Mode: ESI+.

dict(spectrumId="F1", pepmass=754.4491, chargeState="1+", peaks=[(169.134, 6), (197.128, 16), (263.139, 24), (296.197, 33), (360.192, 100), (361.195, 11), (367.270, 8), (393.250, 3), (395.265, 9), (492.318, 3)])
C39H60N7O8+; most likely C39H59N7O8 as [M+H]+. No structure assigned. Estimated probability 0.88. Observed at 3.7 min.
Structure candidates for C39H59N7O8 [M+H]+, most likely first: 0.12 CC(C)C(N)C(=O)N1CCCC1C(=O)NC(C(=O)NC(C(=O)N1CCCC1C(=O)N1CCCC1C(=O)NC(Cc1ccccc1)C(=O)O)C(C)C)C(C)C (in silico) | 0.88 something else
Assigned peaks: 360.192 = C19H26N3O4+ | 296.197 = C15H26N3O3+ | 263.139 = C14H19N2O3+ | 197.128 = C10H17N2O2+ | 169.134 = C9H17N2O+

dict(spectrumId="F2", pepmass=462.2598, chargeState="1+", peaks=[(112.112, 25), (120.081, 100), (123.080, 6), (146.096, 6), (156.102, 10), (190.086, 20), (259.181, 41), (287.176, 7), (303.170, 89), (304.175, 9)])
C24H36N3O6+; most likely C24H35N3O6 as [M+H]+. No structure assigned. Estimated probability 0.87. Observed at 5.0 min.
Assigned peaks: 303.170 = C17H23N2O3+ | 287.176 = C17H23N2O2+ | 259.181 = C16H23N2O+ | 190.086 = C11H12NO2+ | 156.102 = C8H14NO2+ | 146.096 = C10H12N+ | 123.080 = C8H11O+ | 120.081 = C8H10N+ | 112.112 = C7H14N+

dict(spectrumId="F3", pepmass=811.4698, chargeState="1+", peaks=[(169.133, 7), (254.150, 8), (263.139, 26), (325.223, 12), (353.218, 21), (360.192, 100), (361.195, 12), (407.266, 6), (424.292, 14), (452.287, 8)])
Best ion formula, uncertain: C41H63N8O9+. Estimated probability 0.76. Observed at 3.8 min.
Assigned peaks: 360.192 = C19H26N3O4+ | 263.139 = C14H19N2O3+ | 254.150 = C12H20N3O3+ | 169.133 = C9H17N2O+

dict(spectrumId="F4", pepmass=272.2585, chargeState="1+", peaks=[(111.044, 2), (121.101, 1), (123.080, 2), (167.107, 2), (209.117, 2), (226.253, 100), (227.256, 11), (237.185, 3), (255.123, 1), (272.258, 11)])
[M+H]+ of C16H33NO2; a weak lead is 2-aminohexadecanoic acid, CCCCCCCCCCCCCCC(N)C(=O)O or something close to it. Likely class: Carboxylic acids and derivatives. Estimated probability 0.52. Observed at 6.5 min.
Structure candidates for C16H33NO2 [M+H]+, most likely first: 0.52 2-aminohexadecanoic acid, CCCCCCCCCCCCCCC(N)C(=O)O | 0.48 something else
Assigned peaks: 272.258 = C16H34NO2+ (precursor) | 226.253 = C15H32N+

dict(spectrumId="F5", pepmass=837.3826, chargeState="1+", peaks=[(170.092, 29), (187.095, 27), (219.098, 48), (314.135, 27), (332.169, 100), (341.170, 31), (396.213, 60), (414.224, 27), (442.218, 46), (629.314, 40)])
Fragments with one fitting formula: 170.092 C7H12N3O2+. Observed at 3.8 min.

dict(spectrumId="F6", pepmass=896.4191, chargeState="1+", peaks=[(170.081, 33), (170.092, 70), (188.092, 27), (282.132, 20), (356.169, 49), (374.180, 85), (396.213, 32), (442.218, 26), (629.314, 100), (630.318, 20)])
Fragments with one fitting formula: 170.092 C7H12N3O2+, 170.081 C8H12NO3+. Observed at 3.6 min.

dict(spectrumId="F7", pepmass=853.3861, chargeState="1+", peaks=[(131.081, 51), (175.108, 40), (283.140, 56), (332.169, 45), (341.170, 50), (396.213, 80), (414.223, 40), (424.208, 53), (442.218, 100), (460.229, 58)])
Best ion formula, uncertain: C32H57N10O17+. Estimated probability 0.67. Observed at 4.0 min.
Structure candidates for C32H56N10O17 [M+H]+, most likely first: 0.16 Gramibactin B, CCCCCCCC(=O)NC(C(=O)NC(C(=O)NC(C(=O)NC(CCC[N+]([O-])=NO)C(=O)NCC(=O)NC(CCC[N+]([O-])=NO)C(=O)O)C(C)O)C(C)O)C(O)C(=O)O | 0.84 something else
Assigned peaks: 396.213 = C19H30N3O6+ | 341.170 = C16H25N2O6+ | 175.108 = C7H15N2O3+ | 131.081 = C5H11N2O2+

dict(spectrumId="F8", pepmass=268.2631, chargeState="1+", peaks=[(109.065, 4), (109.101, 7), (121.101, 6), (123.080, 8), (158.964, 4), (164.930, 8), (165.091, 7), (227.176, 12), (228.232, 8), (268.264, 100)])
Fragments with one fitting formula: 109.101 C8H13+. Observed at 6.1 min.

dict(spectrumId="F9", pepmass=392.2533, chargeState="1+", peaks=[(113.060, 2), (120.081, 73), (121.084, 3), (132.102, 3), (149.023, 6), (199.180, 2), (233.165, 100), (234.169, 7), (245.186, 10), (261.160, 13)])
[M+H]+ of C21H33N3O4; a weak lead is Phe-Leu-Leu, CC(C)CC(NC(=O)C(CC(C)C)NC(=O)C(N)Cc1ccccc1)C(=O)O or something close to it. Likely class: Polypeptides. Estimated probability 0.53. Observed at 4.0 min.
Structure candidates for C21H33N3O4 [M+H]+, most likely first: 0.34 Phe-Leu-Leu, CC(C)CC(NC(=O)C(CC(C)C)NC(=O)C(N)Cc1ccccc1)C(=O)O | 0.14 Phe-Leu-Ile, CCC(C)C(NC(=O)C(CC(C)C)NC(=O)C(N)Cc1ccccc1)C(=O)O | 0.08 Phe-Ile-Leu, CCC(C)C(NC(=O)C(N)Cc1ccccc1)C(=O)NC(CC(C)C)C(=O)O | 0.05 Phe-Ile-Ile, CCC(C)C(NC(=O)C(NC(=O)C(N)Cc1ccccc1)C(C)CC)C(=O)O | 0.39 something else
Assigned peaks: 261.160 = C15H21N2O2+ | 245.186 = C12H25N2O3+ | 233.165 = C14H21N2O+ | 149.023 = C8H5O3+ | 120.081 = C8H10N+

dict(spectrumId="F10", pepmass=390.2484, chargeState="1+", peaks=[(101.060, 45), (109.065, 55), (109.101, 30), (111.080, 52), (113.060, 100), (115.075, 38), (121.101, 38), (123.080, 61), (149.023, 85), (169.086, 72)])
C19H36NO7+; most likely C19H32O7 as [M+NH4]+. No structure assigned. Estimated probability 0.78. Observed at 7.0 min.
Assigned peaks: 169.086 = C9H13O3+ | 149.023 = C8H5O3+ | 123.080 = C8H11O+ | 121.101 = C9H13+ | 115.075 = C6H11O2+ | 113.060 = C6H9O2+ | 111.080 = C7H11O+ | 109.101 = C8H13+ | 109.065 = C7H9O+ | 101.060 = C5H9O2+

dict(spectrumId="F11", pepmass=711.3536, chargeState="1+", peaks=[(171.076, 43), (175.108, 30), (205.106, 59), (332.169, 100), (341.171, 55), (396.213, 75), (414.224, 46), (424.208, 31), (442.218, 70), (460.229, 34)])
Fragments with one fitting formula: 171.076 C7H11N2O3+. Observed at 3.7 min.

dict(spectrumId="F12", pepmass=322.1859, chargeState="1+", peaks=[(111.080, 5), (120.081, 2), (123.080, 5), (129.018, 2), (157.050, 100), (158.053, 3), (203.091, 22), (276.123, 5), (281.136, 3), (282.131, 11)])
C14H28NO7+; most likely C14H24O7 as [M+NH4]+. No structure assigned. Estimated probability 0.87. Observed at 4.2 min.
Assigned peaks: 203.091 = C9H15O5+ | 157.050 = C7H9O4+ | 123.080 = C8H11O+ | 111.080 = C7H11O+

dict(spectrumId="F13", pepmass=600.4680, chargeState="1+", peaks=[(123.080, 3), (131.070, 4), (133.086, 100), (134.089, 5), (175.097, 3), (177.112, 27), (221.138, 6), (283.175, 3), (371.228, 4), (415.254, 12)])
Likely Polidocanol, CCCCCCCCCCCCOCCOCCOCCOCCOCCOCCOCCOCCOCCO or a close isomer (C30H62O10, [M+NH4]+). Likely class: Organooxygen compounds. Estimated probability 0.76. Observed at 7.8 min.
Structure candidates for C30H62O10 [M+NH4]+, most likely first: 0.76 Polidocanol, CCCCCCCCCCCCOCCOCCOCCOCCOCCOCCOCCOCCOCCO | 0.24 something else
Assigned peaks: 415.254 = C18H39O10+ | 221.138 = C10H21O5+ | 177.112 = C8H17O4+ | 133.086 = C6H13O3+

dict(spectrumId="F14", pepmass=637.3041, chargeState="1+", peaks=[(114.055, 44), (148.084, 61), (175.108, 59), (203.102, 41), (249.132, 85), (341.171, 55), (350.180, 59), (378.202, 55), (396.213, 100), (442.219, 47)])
Fragments with one fitting formula: 114.055 C5H8NO2+. Observed at 3.7 min.

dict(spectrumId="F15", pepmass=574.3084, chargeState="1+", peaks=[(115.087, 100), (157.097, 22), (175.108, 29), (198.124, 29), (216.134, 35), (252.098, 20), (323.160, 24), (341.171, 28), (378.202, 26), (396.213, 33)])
C25H44N5O10+; most likely C25H43N5O10 as [M+H]+. No structure assigned. Estimated probability 0.87. Observed at 3.7 min.
Assigned peaks: 396.213 = C19H30N3O6+ | 378.202 = C19H28N3O5+ | 341.171 = C16H25N2O6+ | 323.160 = C16H23N2O5+ | 252.098 = C11H14N3O4+ | 216.134 = C9H18N3O3+ | 198.124 = C9H16N3O2+ | 175.108 = C7H15N2O3+ | 157.097 = C7H13N2O2+ | 115.087 = C5H11N2O+

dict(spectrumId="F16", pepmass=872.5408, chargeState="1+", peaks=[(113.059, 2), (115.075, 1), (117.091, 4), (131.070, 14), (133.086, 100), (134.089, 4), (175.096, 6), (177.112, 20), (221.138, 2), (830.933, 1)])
C38H82NO20+; most likely C38H78O20 as [M+NH4]+. No structure assigned. Estimated probability 0.89. Observed at 3.5 min.
Structure candidates for C38H78O20 [M+NH4]+, most likely first: 0.47 OCCOCCOCCOCCOCCOCCOCCOCCOCCOCCOCCOCCOCCOCCOCCOCCOCCOCCOCCO | 0.53 something else
Assigned peaks: 177.112 = C8H17O4+ | 175.096 = C8H15O4+ | 133.086 = C6H13O3+ | 131.070 = C6H11O3+ | 117.091 = C6H13O2+

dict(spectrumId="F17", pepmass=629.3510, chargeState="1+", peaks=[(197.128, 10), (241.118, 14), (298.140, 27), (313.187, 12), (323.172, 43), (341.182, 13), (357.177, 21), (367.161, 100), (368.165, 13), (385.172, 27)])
Best ion formula, uncertain: C28H49N6O10+. Estimated probability 0.65. Observed at 3.5 min.
Assigned peaks: 385.172 = C16H25N4O7+ | 298.140 = C13H20N3O5+ | 241.118 = C11H17N2O4+ | 197.128 = C10H17N2O2+

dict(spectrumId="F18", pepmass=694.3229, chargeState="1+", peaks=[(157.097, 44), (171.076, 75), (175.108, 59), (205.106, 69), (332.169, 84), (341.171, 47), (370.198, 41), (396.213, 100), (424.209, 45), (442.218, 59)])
Fragments with one fitting formula: 171.076 C7H11N2O3+, 157.097 C7H13N2O2+. Observed at 3.7 min.

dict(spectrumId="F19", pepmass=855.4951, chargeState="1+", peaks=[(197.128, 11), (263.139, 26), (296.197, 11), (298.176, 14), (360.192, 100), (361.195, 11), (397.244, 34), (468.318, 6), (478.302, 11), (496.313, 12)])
[M+H]+ of C43H66N8O10; a weak lead is CC(C)C(NC(=O)C(NC(=O)C1CCCN1C(=O)C(N)C(C)O)C(C)C)C(=O)NC(C(=O)N1CCCC1C(=O)N1CCCC1C(=O)NC(Cc1ccccc1)C(=O)O)C(C)C or something close to it. Likely class: Polypeptides. Estimated probability 0.62. Observed at 3.8 min.
Structure candidates for C43H66N8O10 [M+H]+, most likely first: 0.62 CC(C)C(NC(=O)C(NC(=O)C1CCCN1C(=O)C(N)C(C)O)C(C)C)C(=O)NC(C(=O)N1CCCC1C(=O)N1CCCC1C(=O)NC(Cc1ccccc1)C(=O)O)C(C)C | 0.38 something else
Assigned peaks: 360.192 = C19H26N3O4+ | 298.176 = C14H24N3O4+ | 296.197 = C15H26N3O3+ | 263.139 = C14H19N2O3+ | 197.128 = C10H17N2O2+

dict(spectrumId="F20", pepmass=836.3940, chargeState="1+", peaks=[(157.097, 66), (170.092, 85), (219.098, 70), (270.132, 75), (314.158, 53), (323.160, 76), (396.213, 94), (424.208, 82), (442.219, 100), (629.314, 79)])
Fragments with one fitting formula: 170.092 C7H12N3O2+, 157.097 C7H13N2O2+. Observed at 4.0 min.

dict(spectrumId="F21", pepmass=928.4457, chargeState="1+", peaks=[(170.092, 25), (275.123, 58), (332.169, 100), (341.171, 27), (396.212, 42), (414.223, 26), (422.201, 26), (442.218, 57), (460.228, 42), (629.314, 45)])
Fragments with one fitting formula: 170.092 C7H12N3O2+. Observed at 3.7 min.

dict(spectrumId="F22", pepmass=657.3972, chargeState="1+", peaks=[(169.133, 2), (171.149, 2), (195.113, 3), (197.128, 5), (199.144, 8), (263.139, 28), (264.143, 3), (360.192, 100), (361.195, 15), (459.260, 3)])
Likely CC(C)C(N)C(=O)NC(C(=O)NC(C(=O)N1CCCC1C(=O)N1CCCC1C(=O)NC(Cc1ccccc1)C(=O)O)C(C)C)C(C)C or a close isomer (C34H52N6O7, [M+H]+). Likely class: Polypeptides. Estimated probability 0.72. Observed at 3.5 min.
Structure candidates for C34H52N6O7 [M+H]+, most likely first: 0.72 CC(C)C(N)C(=O)NC(C(=O)NC(C(=O)N1CCCC1C(=O)N1CCCC1C(=O)NC(Cc1ccccc1)C(=O)O)C(C)C)C(C)C | 0.28 something else
Assigned peaks: 360.192 = C19H26N3O4+ | 263.139 = C14H19N2O3+ | 199.144 = C10H19N2O2+ | 197.128 = C10H17N2O2+

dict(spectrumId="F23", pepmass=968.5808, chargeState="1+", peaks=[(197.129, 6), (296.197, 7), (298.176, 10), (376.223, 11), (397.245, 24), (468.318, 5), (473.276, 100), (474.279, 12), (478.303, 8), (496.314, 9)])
[M+H]+ of C49H77N9O11; a weak lead is CC(C)CC(NC(=O)C(Cc1ccccc1)NC(=O)C1CCCN1C(=O)C1CCCN1C(=O)C(NC(=O)C(NC(=O)C(NC(=O)C1CCCN1C(=O)C(N)C(C)O)C(C)C)C(C)C)C(C)C)C(=O)O or something close to it. Estimated probability 0.50. Observed at 4.3 min.
Structure candidates for C49H77N9O11 [M+H]+, most likely first: 0.38 CC(C)CC(NC(=O)C(Cc1ccccc1)NC(=O)C1CCCN1C(=O)C1CCCN1C(=O)C(NC(=O)C(NC(=O)C(NC(=O)C1CCCN1C(=O)C(N)C(C)O)C(C)C)C(C)C)C(C)C)C(=O)O | 0.62 something else
Assigned peaks: 376.223 = C20H30N3O4+ | 298.176 = C14H24N3O4+ | 296.197 = C15H26N3O3+ | 197.129 = C10H17N2O2+

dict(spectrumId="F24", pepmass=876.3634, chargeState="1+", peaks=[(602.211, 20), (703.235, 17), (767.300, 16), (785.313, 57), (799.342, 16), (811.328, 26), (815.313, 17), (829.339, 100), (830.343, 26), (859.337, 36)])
Neutral losses: NH3 to 859.337. Observed at 4.2 min.

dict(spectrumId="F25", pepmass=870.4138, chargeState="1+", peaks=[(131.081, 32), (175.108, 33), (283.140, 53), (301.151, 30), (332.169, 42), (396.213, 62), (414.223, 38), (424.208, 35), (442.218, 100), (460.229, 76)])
Fragments with one fitting formula: 131.081 C5H11N2O2+. Observed at 4.1 min.

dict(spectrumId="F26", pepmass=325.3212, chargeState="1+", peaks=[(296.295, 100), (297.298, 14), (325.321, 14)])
Best ion formula, uncertain: C20H41N2O+. Estimated probability 0.84. Observed at 6.8 min.
Assigned peaks: 325.321 = C20H41N2O+ (precursor) | 296.295 = C19H38NO+

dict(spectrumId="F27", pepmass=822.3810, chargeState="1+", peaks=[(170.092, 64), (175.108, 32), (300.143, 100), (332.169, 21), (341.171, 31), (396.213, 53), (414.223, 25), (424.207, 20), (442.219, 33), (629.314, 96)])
Fragments with one fitting formula: 170.092 C7H12N3O2+. Observed at 3.8 min.

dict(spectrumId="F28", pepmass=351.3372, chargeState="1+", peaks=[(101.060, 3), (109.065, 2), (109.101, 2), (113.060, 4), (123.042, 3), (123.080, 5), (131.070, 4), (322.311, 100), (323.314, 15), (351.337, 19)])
A weak lead: FA 19:2 amide of 1,3-diaminopropane, C22H42N2O, [M+H]+. Estimated probability 0.64. Observed at 6.9 min.
Assigned peaks: 351.337 = C22H43N2O+ (precursor) | 322.311 = C21H40NO+ | 123.080 = C8H11O+

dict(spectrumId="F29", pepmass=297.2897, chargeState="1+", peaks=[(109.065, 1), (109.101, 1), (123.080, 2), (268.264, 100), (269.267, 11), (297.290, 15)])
Best ion formula, uncertain: C18H37N2O+. Estimated probability 0.77. Observed at 6.1 min.
Assigned peaks: 297.290 = C18H37N2O+ (precursor) | 268.264 = C17H34NO+

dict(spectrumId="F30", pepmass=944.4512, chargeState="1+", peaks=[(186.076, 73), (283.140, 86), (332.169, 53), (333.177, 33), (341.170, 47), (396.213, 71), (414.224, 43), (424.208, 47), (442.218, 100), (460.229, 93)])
No annotation. Observed at 3.8 min.

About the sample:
Source: Paraburkholderia sp. GV073
Mass spectrometer: Q Exactive
Strain: Paraburkholderia sp. GV073
Material: culture supernatant
Extract: methanol-water (1:1)
Medium: R2A
Method: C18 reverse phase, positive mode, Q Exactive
Study: Populus trees 153 microbial isolates
